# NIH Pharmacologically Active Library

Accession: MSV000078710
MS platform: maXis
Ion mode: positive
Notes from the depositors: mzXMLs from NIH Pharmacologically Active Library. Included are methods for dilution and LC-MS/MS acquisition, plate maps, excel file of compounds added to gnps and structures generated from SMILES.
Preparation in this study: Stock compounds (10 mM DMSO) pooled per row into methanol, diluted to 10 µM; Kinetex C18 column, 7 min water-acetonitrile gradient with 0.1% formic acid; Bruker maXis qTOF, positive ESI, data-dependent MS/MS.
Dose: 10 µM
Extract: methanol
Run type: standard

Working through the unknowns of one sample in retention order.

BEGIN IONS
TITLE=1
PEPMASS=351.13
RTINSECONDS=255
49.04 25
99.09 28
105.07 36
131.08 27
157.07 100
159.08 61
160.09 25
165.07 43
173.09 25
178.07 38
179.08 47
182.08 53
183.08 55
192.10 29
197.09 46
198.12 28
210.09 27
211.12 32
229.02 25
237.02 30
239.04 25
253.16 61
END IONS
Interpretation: Likely formula C18H22O5S ([M+H]+, ion C18H23O5S+).
Structure candidates for C18H22O5S [M+H]+, most likely first: 34% Estrone sulfate, CC12CCC3c4ccc(OS(=O)(=O)O)cc4CCC3C1CCC2=O; 66% none of these

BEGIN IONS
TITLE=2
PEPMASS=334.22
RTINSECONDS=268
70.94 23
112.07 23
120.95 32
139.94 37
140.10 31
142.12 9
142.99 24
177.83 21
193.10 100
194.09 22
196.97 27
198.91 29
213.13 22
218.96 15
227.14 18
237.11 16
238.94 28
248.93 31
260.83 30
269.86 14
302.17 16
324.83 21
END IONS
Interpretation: [M+H]+ of C23H27NO, probably Deptropine, CN1C2CCC1CC(OC1c3ccccc3CCc3ccccc31)C2.

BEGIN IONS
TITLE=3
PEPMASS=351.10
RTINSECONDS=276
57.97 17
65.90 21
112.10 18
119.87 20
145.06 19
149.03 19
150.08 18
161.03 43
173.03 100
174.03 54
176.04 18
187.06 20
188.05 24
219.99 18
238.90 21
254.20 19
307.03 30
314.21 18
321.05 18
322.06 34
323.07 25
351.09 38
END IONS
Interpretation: Best ion formula, uncertain: C20H19N2S2+.

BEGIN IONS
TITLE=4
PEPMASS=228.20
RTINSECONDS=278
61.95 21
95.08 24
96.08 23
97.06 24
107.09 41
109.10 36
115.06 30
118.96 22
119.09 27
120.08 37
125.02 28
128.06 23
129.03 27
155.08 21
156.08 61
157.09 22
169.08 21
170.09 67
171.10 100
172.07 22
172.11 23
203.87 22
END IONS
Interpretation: Best ion formula, uncertain: C13H26NO2+. This scan alone may not settle the call.

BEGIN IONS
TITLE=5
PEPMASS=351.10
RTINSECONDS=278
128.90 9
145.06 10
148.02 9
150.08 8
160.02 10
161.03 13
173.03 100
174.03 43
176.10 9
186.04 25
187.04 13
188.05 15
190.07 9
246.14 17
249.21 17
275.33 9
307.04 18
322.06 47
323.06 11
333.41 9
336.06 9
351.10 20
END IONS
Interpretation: Best ion formula, uncertain: C20H19N2S2+. Likely class: Benzothiazoles.
Structure candidates, most likely first: 30% CCN1C(=CC=Cc2sc3ccccc3[n+]2C)Sc2ccccc21 as [M]+; 12% CC(=Cc1sc2ccccc2[n+]1C)C=C1Sc2ccccc2N1C as [M]+; 5% CCN1C(=CC(C)=Cc2nc3ccccc3s2)Sc2ccccc21 as [M+H]+; 53% none of these

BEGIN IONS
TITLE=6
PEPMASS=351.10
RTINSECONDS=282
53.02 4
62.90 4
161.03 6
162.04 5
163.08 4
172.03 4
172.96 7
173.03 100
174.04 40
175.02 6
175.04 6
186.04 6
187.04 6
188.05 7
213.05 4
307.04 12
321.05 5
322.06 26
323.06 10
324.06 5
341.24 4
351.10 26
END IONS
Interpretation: Likely formula C20H19N2S2 ([M]+, ion C20H19N2S2+). Likely class: Benzothiazoles.
Structure candidates for C20H19N2S2 [M]+, most likely first: 48% CCN1C(=CC=Cc2sc3ccccc3[n+]2C)Sc2ccccc21; 15% CC(=Cc1sc2ccccc2[n+]1C)C=C1Sc2ccccc2N1C; 37% none of these

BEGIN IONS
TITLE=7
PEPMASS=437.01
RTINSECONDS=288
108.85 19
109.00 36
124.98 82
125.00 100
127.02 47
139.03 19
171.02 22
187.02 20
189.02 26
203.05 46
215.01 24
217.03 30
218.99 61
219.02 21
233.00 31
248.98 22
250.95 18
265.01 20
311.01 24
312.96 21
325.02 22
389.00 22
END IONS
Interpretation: [M+H]+ of C20H15Cl3N2OS; a weak lead is Sertaconazole, Clc1ccc(C(Cn2ccnc2)OCc2csc3c(Cl)cccc23)c(Cl)c1 or something close to it. This scan alone may not settle the call.
Structure candidates for C20H15Cl3N2OS [M+H]+, most likely first: 12% Sertaconazole, Clc1ccc(C(Cn2ccnc2)OCc2csc3c(Cl)cccc23)c(Cl)c1; 88% none of these

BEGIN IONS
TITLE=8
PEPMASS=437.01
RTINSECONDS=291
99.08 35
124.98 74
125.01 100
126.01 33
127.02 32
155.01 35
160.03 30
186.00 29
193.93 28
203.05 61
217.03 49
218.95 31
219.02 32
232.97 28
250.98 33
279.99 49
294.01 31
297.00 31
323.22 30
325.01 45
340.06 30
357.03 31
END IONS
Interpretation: Likely Sertaconazole, Clc1ccc(C(Cn2ccnc2)OCc2csc3c(Cl)cccc23)c(Cl)c1 or a close isomer (C20H15Cl3N2OS, [M+H]+). This scan alone may not settle the call.
Structure candidates for C20H15Cl3N2OS [M+H]+, most likely first: 14% Sertaconazole, Clc1ccc(C(Cn2ccnc2)OCc2csc3c(Cl)cccc23)c(Cl)c1; 86% none of these

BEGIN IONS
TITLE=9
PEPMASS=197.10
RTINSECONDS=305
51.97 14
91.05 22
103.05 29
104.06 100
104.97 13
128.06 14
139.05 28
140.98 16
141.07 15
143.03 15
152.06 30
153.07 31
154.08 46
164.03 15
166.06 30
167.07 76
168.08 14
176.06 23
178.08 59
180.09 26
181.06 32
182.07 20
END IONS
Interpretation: Best ion formula, uncertain: C14H13O+.

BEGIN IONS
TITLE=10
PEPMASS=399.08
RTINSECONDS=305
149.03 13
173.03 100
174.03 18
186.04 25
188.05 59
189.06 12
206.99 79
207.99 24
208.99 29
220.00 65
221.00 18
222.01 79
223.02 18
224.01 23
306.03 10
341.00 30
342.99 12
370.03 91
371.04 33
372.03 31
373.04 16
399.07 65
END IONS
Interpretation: Likely formula C21H20ClN2S2 ([M]+, ion C21H20ClN2S2+).

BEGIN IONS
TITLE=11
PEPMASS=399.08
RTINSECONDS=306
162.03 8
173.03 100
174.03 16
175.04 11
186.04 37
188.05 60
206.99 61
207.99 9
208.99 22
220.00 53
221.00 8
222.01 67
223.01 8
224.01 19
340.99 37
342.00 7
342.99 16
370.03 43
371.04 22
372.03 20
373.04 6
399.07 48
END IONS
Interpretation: Likely formula C21H20ClN2S2 ([M]+, ion C21H20ClN2S2+). Likely class: Benzothiazoles.

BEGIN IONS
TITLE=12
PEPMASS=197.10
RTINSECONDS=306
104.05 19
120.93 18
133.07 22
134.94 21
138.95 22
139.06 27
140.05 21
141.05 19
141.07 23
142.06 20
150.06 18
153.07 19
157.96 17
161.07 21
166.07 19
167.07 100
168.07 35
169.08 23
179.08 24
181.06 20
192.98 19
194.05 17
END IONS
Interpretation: Best ion formula, uncertain: C14H13O+. This scan alone may not settle the call.

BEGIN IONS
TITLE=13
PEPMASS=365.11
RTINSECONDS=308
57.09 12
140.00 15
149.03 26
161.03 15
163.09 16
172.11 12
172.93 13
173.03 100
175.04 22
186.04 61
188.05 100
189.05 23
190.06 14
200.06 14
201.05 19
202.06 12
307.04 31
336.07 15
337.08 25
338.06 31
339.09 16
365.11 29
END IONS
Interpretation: Best ion formula, uncertain: C21H21N2S2+. Likely class: Benzothiazoles.

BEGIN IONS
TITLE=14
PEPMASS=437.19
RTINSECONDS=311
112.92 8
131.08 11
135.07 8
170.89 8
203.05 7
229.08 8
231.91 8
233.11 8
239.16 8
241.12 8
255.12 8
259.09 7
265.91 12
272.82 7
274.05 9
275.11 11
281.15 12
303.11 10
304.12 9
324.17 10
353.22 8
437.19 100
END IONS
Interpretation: Best ion formula, uncertain: C24H30NaO6+. Another ion of the same compound would help confirm this.

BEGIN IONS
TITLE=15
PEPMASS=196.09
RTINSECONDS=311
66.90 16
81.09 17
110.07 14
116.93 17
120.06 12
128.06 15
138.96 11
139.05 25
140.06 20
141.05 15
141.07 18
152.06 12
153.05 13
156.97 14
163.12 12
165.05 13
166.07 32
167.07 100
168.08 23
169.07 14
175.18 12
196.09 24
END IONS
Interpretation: Likely formula C12H9N3 ([M+H]+, ion C12H10N3+).

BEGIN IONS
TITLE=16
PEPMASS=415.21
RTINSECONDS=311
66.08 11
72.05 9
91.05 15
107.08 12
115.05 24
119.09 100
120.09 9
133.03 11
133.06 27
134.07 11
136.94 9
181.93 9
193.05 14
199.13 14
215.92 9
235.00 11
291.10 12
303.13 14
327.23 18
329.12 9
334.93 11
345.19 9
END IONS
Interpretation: Best ion formula, uncertain: C24H31O6+.

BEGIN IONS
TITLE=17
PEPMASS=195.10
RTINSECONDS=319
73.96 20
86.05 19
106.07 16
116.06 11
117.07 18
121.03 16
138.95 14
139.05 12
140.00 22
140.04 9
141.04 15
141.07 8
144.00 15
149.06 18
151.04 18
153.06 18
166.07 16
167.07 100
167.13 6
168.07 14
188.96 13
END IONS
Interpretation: Best ion formula, uncertain: C11H15O3+. This scan alone may not settle the call.

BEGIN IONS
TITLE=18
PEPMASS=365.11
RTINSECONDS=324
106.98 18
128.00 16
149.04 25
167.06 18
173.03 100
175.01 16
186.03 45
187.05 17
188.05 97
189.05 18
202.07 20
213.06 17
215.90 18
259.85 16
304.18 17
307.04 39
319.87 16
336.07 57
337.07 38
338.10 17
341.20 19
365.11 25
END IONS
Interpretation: Best ion formula, uncertain: C21H21N2S2+.

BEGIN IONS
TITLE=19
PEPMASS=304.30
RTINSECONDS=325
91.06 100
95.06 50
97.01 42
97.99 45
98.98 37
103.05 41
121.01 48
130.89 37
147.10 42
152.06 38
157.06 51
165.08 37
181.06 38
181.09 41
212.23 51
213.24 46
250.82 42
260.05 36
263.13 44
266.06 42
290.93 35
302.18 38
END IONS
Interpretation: [M]+ of C21H38N; a weak lead is Benzododecinium, CCCCCCCCCCCC[N+](C)(C)Cc1ccccc1 or something close to it.

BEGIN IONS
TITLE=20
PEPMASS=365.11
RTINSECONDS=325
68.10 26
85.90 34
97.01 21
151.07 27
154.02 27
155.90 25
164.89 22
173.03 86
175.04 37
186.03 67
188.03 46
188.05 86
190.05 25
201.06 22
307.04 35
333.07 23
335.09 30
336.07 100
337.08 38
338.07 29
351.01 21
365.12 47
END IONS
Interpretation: Ion formula C21H21N2S2+; adduct and structure open.

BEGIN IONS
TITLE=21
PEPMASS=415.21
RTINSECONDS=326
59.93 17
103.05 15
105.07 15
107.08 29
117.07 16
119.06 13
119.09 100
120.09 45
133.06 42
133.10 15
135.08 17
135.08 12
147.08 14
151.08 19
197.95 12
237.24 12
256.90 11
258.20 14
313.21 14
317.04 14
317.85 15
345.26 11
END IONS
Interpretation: Likely formula C22H32O6 ([M+Na]+, ion C22H32NaO6+).
Structure candidates for C22H32O6 [M+Na]+, most likely first: 33% CC(=O)OCC(=CC(=O)O)CCC1C(C=O)=CC(O)C2C(C)(C)CCCC12C; 67% none of these

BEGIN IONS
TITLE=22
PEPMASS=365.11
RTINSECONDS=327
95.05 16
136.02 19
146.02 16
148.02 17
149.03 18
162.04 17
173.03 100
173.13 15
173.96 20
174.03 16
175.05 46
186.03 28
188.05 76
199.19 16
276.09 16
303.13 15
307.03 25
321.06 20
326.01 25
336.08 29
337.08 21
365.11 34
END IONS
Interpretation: [M]+ of C21H21N2S2, probably alazanine, CCN1C(=CC=Cc2sc3ccccc3[n+]2CC)Sc2ccccc21. Likely class: Benzothiazoles.
Structure candidates for C21H21N2S2 [M]+, most likely first: 83% alazanine, CCN1C(=CC=Cc2sc3ccccc3[n+]2CC)Sc2ccccc21; 17% none of these
